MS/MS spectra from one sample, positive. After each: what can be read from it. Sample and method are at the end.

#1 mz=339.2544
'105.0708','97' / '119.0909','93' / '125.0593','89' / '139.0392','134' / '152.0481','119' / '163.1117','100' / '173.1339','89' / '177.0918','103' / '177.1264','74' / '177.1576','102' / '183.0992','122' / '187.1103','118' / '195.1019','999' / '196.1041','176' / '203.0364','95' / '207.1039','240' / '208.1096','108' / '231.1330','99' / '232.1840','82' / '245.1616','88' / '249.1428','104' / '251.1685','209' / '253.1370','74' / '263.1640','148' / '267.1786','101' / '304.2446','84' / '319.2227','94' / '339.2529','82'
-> Ion formula probably C18H36NaO4+. Another ion of the same compound would help confirm this. Much of the strong signal is not assigned to this ion. Elutes at 7.8 min.

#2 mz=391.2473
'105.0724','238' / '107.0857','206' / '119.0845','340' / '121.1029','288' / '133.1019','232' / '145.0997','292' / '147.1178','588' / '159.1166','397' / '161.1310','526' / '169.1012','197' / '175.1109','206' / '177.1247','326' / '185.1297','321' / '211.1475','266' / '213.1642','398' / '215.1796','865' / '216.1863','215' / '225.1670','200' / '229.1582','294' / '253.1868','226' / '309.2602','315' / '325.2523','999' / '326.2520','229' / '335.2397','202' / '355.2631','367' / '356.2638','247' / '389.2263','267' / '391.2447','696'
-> By mass alone: 133.1019 C10H13+, 121.1029 C9H13+. Elutes at 7.8 min.

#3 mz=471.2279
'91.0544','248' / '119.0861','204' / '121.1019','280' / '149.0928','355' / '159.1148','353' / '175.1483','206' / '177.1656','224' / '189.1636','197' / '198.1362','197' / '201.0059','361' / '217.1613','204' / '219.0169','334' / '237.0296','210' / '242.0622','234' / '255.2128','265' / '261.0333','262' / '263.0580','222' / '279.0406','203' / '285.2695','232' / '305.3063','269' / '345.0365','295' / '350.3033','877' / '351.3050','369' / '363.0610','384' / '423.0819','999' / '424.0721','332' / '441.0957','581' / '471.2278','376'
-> By mass alone: 121.1019 C9H13+, 119.0861 C9H11+. Elutes at 8.2 min.

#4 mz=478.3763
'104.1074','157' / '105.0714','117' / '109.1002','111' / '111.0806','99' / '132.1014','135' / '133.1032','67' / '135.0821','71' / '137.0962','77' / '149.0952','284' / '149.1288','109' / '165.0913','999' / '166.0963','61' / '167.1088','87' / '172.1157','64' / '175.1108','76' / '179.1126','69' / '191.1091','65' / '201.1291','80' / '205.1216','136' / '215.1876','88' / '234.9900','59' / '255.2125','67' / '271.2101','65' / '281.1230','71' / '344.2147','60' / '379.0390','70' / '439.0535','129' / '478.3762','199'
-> By mass alone: 104.1074 C5H14NO+. Elutes at 8.3 min.

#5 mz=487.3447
'109.1017','235' = C8H13+ / '119.0856','200' = C9H11+ / '123.1181','209' = C9H15+ / '133.0960','180' / '135.1193','275' / '163.1473','212' = C12H19+ / '165.0928','183' = C10H13O2+ / '173.1321','407' = C13H17+ / '175.1491','196' = C13H19+ / '177.1623','177' = C13H21+ / '185.0958','201' = C13H13O+ / '185.1318','267' = C14H17+ / '187.1504','421' / '189.1645','272' = C14H21+ / '192.1084','214' / '205.1627','183' / '215.1421','236' = C15H19O+ / '217.1579','185' = C15H21O+ / '233.1539','462' = C15H21O2+ / '234.1604','198' / '235.1706','217' = C15H23O2+ / '247.1683','167' = C16H23O2+ / '251.1733','177' / '261.1561','245' / '347.2274','174' / '433.3048','170' / '441.3362','167' = C29H45O3+ (loss of CH2O2) / '487.3440','999' = C30H47O5+ (precursor)
-> Likely formula C30H46O5 ([M+H]+, ion C30H47O5+). Class: Prenol lipids. Estimated probability 0.82. Elutes at 8.3 min.
Chance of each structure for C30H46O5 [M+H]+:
CC1(C(=O)O)CCC2(C)CCC3(C)C(=CC(=O)C4C5(C)CC(O)C(O)C(C)(C)C5CCC43C)C2C1 0.09
CC1CCC2(C(=O)O)CCC3(C)C(=CC(=O)C4C5(C)CC(O)C(O)C(C)(C)C5CCC43C)C2C1C 0.05
CC1(C(=O)O)CCC2(C)CCC3(C)C(=CC(=O)C4C5(C)CCC(O)(O)C(C)(C)C5CCC43C)C2C1 0.04
28-Hydroxyglycyrrhetic acid, CC1(C(=O)O)CCC2(CO)CCC3(C)C(=CC(=O)C4C5(C)CCC(O)C(C)(C)C5CCC43C)C2C1 0.03
other 0.79

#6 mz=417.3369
'105.0706','212' = C8H9+ / '107.0864','266' = C8H11+ / '109.1021','245' = C8H13+ / '119.0856','754' = C9H11+ / '120.0883','179' / '133.1017','161' = C10H13+ / '135.0803','184' = C9H11O+ / '145.1001','338' = C11H13+ / '147.1167','160' = C11H15+ / '159.1164','230' = C12H15+ / '159.1476','143' / '161.1321','900' = C12H17+ / '162.1360','285' / '173.1346','277' / '177.1319','141' / '185.1313','258' = C14H17+ / '189.1630','141' = C14H21+ / '199.1498','241' = C15H19+ / '213.1625','190' = C16H21+ / '215.1849','160' / '227.1796','229' = C17H23+ / '255.2117','999' = C19H27+ / '256.2154','190' / '273.2205','803' = C19H29O+ / '274.2267','275' / '315.2333','143' = C21H31O2+ / '397.3097','951' / '398.3084','380'
-> [M+H]+ of C27H44O3; probably Tigogenin, CC1CCC2(OC1)OC1CC3C4CCC5CC(O)CCC5(C)C4CCC3(C)C1C2C or a near isomer. Estimated probability 0.78. Elutes at 8.6 min.
Chance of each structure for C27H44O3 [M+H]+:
Tigogenin, CC1CCC2(OC1)OC1CC3C4CCC5CC(O)CCC5(C)C4CCC3(C)C1C2C 0.27
CC1=C(CCC(C)CO)OC2CC3C4CCC5CC(O)CCC5(C)C4CCC3(C)C12 0.13
CC1CCC2(OC1)OC1CC3C4CCC5CCCCC5(C)C4CC(O)C3(C)C1C2C 0.11
CC1CCC2(OC1)OC1CC3C4CCC5CCC(O)CC5(C)C4CCC3(C)C1C2C 0.09
CC1COC2(CC3C(CC4C5CCC6CC(O)CCC6(C)C5CCC34C)O2)C(C)C1 0.08
other 0.32

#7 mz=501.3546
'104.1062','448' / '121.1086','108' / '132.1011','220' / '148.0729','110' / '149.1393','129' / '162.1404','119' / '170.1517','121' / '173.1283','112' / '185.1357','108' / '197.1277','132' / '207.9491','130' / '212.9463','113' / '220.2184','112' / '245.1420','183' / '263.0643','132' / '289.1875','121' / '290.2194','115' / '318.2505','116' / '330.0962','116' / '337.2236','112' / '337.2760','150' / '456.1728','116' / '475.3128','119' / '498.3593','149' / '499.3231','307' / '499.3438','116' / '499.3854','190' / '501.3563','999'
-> By mass alone: 149.1393 C5H17N4O+, 104.1062 C5H14NO+. Elutes at 8.8 min.

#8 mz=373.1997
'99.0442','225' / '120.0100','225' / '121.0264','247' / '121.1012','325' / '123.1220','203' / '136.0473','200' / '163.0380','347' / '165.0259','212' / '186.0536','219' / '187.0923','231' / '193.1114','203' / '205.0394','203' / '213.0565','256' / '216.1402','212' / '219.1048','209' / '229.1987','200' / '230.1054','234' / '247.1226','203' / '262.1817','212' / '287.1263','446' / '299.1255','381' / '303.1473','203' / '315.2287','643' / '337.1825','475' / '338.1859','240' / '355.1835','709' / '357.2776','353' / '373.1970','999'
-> Ion formula C20H30NaO5+; adduct and structure open. Another ion of the same compound would help confirm this. Much of the strong signal is not assigned to this ion. Elutes at 9.0 min.

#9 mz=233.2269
'91.0549','442' = C7H7+ / '93.0703','680' = C7H9+ / '95.0871','528' = C7H11+ / '96.0896','227' / '105.0711','386' = C8H9+ / '107.0867','793' = C8H11+ / '108.1009','124' / '109.0998','235' = C8H13+ / '110.1069','118' / '115.9727','120' / '119.0810','175' / '121.1021','999' = C9H13+ / '122.1061','156' / '123.1186','147' = C9H15+ / '128.9628','131' / '131.0037','120' / '135.1159','901' = C10H15+ (loss of C7H14) / '140.9845','207' / '149.1350','395' / '151.0265','136' / '151.1523','173' / '163.1482','178' = C12H19+ (loss of C5H10) / '164.1489','133' / '177.0131','207' / '177.1629','182' = C13H21+ (loss of C4H8) / '193.0762','204' / '216.0879','127' / '233.2260','502' = C17H29+ (precursor)
-> Ion formula probably C17H29+. Estimated probability 0.83. Elutes at 9.1 min.

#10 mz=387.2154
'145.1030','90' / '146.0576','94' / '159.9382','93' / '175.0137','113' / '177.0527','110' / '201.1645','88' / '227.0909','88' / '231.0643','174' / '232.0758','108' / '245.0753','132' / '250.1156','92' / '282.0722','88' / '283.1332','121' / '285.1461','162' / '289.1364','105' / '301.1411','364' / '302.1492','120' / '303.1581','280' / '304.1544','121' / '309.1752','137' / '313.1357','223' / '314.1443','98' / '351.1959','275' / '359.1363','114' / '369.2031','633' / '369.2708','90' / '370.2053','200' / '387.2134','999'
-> Ion formula C21H32NaO5+; adduct and structure open. Another ion of the same compound would help confirm this. Elutes at 9.3 min.

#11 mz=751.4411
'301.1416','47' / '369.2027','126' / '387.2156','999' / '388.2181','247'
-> Ion formula probably C42H64NaO10+. Estimated probability 0.62. Elutes at 9.3 min.

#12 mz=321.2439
'105.0687','45' = C8H9+ / '107.0850','59' = C8H11+ / '109.0668','149' / '122.0738','92' / '123.0823','97' = C8H11O+ / '139.1077','59' / '147.1553','44' / '151.1119','999' = C10H15O+ / '152.1121','103' / '163.1470','40' = C12H19+ / '179.1431','130' = C12H19O+ / '190.1622','40' / '205.0927','41' / '229.1658','41' / '243.1795','59' / '265.1845','58' / '321.2406','136' = C20H33O3+ (precursor)
-> Likely formula C20H32O3 ([M+H]+, ion C20H33O3+). Estimated probability 0.74. Elutes at 9.5 min.

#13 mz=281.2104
'91.0564','289' / '93.0706','268' = C7H9+ / '95.0863','546' = C7H11+ / '97.1009','284' = C7H13+ / '105.0704','379' = C8H9+ / '107.0850','999' = C8H11+ / '109.0625','244' / '109.1027','505' = C8H13+ / '119.0881','374' / '121.1016','379' = C9H13+ / '123.1171','564' = C9H15+ / '125.0955','253' = C8H13O+ / '133.0988','861' / '135.1176','564' = C10H15+ / '137.0941','356' / '139.1133','225' = C9H15O+ / '147.1174','895' = C11H15+ / '161.1341','688' = C12H17+ / '163.1494','679' = C12H19+ / '165.1243','259' / '165.1648','262' = C12H21+ / '175.1503','500' / '189.1604','429' / '193.1586','280' = C13H21O+ (loss of C4H8O2) / '219.2097','291' = C16H27+ (loss of CH2O3) / '245.2227','277' / '246.2318','286' / '263.2356','302'
-> Ion formula probably C17H29O3+. Estimated probability 0.55. Elutes at 9.7 min.

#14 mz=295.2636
'95.0496','515' = C6H7O+ / '95.0869','452' = C7H11+ / '105.0699','526' = C8H9+ / '107.0852','398' = C8H11+ / '109.0671','243' / '109.1015','324' = C8H13+ / '119.0853','239' = C9H11+ / '131.0907','207' / '133.1002','787' = C10H13+ / '135.1162','291' = C10H15+ / '145.1009','187' = C11H13+ / '147.1166','817' = C11H15+ / '149.1328','340' = C11H17+ / '151.1111','999' = C10H15O+ / '153.1260','183' = C10H17O+ / '157.1030','229' / '161.1346','400' / '162.1356','190' / '163.1149','194' / '163.1484','180' = C12H19+ / '165.1268','912' = C11H17O+ / '179.1413','425' = C12H19O+ / '185.1336','337' / '188.1091','221' / '189.1253','212' / '226.1236','213' / '231.2114','202' = C17H27+ (loss of C2H8O2) / '277.2162','333'
-> Ion formula probably C19H35O2+. Estimated probability 0.56. Elutes at 9.8 min.

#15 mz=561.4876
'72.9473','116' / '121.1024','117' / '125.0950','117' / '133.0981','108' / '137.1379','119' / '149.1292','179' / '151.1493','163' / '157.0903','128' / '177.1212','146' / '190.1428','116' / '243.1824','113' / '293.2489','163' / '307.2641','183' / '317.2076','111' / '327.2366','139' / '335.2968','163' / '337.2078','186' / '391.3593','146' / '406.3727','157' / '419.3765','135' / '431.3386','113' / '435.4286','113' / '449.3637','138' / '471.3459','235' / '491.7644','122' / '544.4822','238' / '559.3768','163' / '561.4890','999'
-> Ion formula probably C36H65O4+. This scan alone may not settle the call. Much of the strong signal is not assigned to this ion. Elutes at 9.9 min.

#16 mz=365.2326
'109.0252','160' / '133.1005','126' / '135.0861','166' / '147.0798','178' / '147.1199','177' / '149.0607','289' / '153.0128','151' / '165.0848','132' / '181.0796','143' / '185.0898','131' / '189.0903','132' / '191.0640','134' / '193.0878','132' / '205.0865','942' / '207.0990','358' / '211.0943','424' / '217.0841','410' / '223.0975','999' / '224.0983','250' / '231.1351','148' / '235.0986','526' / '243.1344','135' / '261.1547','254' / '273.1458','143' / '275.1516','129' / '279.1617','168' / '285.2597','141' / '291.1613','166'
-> Ion formula probably C21H33O5+. Elutes at 9.9 min.

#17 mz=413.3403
'97.1034','68' / '109.1016','90' = C8H13+ / '121.1034','70' / '133.1019','95' = C10H13+ / '135.0806','96' = C9H11O+ / '141.0565','68' / '149.1310','84' = C11H17+ / '151.0750','999' = C9H11O2+ / '152.0775','278' / '161.1289','100' / '163.0744','135' = C10H11O2+ / '165.0904','111' = C10H13O2+ / '175.0786','62' / '175.1122','91' = C12H15O+ / '177.0893','76' = C11H13O2+ / '177.1584','69' / '191.1082','440' = C12H15O2+ / '192.1102','91' / '203.1374','81' / '203.1770','75' / '205.1210','113' = C13H17O2+ / '206.1248','85' / '235.1533','62' / '260.1933','68' / '273.1812','62' / '302.3205','75' / '353.2085','78' / '372.2382','75'
-> Ion formula probably C28H45O2+. This scan alone may not settle the call. Estimated probability 0.77. Elutes at 10.1 min.
Chance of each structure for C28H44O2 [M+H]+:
CC(C)=CCCC(C)CCCC(C)=CCCC1(C)CCc2cc(O)c(C)c(C)c2O1 0.07
CC(=CCCC1(C)CCc2c(C)c(O)cc(C)c2O1)CCC=C(C)CCCC(C)C 0.03
other 0.90

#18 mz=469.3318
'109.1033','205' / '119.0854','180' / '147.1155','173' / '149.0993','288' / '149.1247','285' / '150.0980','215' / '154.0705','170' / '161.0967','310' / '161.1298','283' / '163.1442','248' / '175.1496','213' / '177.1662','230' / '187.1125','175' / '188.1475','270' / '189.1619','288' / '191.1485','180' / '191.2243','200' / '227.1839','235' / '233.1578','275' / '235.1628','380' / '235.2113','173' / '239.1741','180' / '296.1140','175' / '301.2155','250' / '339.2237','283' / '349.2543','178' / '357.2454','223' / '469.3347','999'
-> Ion formula C30H45O4+; adduct and structure open. This scan alone may not settle the call. Much of the strong signal is not assigned to this ion. Elutes at 10.5 min.

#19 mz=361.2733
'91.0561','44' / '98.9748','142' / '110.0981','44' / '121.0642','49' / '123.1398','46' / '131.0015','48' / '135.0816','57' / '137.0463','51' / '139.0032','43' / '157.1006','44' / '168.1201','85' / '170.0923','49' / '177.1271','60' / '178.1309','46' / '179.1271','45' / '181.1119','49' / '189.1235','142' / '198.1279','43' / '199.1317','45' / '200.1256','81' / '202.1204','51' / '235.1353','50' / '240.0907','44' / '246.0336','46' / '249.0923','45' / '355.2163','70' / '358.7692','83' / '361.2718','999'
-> Ion formula probably C21H38NaO3+. Another ion of the same compound would help confirm this. Elutes at 10.9 min.

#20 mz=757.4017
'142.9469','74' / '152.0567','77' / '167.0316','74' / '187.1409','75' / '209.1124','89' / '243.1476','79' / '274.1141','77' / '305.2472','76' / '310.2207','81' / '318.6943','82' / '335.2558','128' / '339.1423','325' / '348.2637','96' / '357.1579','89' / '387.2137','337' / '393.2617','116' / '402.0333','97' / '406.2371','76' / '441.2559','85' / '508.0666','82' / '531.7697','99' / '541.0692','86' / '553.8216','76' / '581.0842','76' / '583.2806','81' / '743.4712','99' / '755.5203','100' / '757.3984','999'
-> No annotation. Elutes at 11.4 min.

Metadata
Listed for the study as a whole: Homo sapiens, Rattus norvegicus
Mass spectrometer: maXis
Preparation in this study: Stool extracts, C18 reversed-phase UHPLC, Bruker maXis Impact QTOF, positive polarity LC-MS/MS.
Sample: method: C18 RP-UHPLC, positive mode, Bruker maXis Impact; material: stool
Dataset: Global Stool Dataset - C18-LC-MS/MS Positive polarity
Repository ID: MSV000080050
